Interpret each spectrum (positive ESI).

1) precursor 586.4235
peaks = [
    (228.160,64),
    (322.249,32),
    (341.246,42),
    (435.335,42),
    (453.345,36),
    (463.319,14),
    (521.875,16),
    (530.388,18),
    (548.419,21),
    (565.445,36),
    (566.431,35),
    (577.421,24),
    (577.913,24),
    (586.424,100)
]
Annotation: Candidate ion formulas, none certain: C32H61NO6P+ 0.14. Elutes at 218 s.

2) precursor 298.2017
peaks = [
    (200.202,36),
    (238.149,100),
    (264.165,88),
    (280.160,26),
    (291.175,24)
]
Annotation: Ion formula probably C16H28NO4+. This scan alone may not settle the call. Much of the strong signal is not assigned to this ion. Elutes at 366 s.

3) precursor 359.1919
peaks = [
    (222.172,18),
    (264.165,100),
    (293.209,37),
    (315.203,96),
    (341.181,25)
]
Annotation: Neutral losses: H2O to 341.181, CO2 to 315.203. Elutes at 366 s.

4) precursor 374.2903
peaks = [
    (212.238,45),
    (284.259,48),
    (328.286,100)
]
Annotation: Ion formula probably C20H40NO5+. (p = 0.89). Elutes at 389 s.
Assigned peaks: 328.286: C19H38NO3+ (loss of CH2O2); 284.259: C17H34NO2+ (loss of C3H6O3); 212.238: C14H30N+
Structure candidates for C20H36O5 [M+NH4]+, most likely first: PGF1alpha (LMFA03010137), CCCCCC(O)C=CC1C(O)CC(O)C1CCCCCCC(=O)O, p=0.26; something else, p=0.74

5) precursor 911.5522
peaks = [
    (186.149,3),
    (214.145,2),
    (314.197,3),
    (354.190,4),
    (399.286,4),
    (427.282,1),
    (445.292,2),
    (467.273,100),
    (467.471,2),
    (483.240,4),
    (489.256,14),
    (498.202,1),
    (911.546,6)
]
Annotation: Ion formula probably C44H80N4NaO14+. This ion alone may not settle the call. (p = 0.62). Elutes at 393 s.

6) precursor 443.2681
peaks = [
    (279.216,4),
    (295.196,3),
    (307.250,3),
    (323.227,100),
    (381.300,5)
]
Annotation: Candidate ion formulas, none certain: C21H39N4O4S+ 0.09. Elutes at 621 s.

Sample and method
Organism or sample type: Bacillus
Instrument: Waters Vion IMS QTof
Preparation in this study: Broth supernatant extracted with ethyl acetate, dried, resuspended in 1:1 acetonitrile:water with 1% formic acid, diluted in methanol, filtered. UPLC BEH C18 reversed phase, low pH, Vion IMS QTof.
Sample: strain: Bacillus phylogenetic group B2; extract: ethyl acetate; material: fermentation broth supernatant; chromatography: Reversed phase; ACQUITY UPLC BEH C18 (50 x 2.1mm,1.7um)
Data set: Metabolomics and Molecular Networking-Guided Screening of Bacillus-Derived Bioactive Compounds Against a Highly Lethal Vibrio Species
